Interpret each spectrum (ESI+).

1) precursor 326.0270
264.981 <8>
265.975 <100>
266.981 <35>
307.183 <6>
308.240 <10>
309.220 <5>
Likely inorganic or metal-containing ion. This scan alone may not settle the call. (p = 0.78). RT 5201 s.

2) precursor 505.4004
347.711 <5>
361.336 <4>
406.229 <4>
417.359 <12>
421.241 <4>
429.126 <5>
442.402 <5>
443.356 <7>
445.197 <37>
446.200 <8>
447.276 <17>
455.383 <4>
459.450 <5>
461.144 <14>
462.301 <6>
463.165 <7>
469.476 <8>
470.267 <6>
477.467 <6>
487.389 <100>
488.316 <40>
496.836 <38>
Best ion formula, uncertain: C30H53N2O4+. RT 5195 s.

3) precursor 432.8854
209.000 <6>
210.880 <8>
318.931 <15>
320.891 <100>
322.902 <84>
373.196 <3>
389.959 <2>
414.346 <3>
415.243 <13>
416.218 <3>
Likely inorganic or metal-containing ion. This scan alone may not settle the call. (p = 0.77). RT 5197 s.

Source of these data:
Organism: Homo sapiens
MS platform: LTQ Orbitrap Velos
This injection: strain: Calu-3; treatment: pandemic H1N1 influenza virus (Cal04); material: cultured lung cells, lipid extract; method: lipidomics LC-MS/MS, positive mode, C18 column, LTQ Orbitrap Velos; time: 12 h; extract: MPLEx chloroform/methanol, organic phase (lipids)
Title: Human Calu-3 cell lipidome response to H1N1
Keywords: omics, lipidomics, H7N9
Accession: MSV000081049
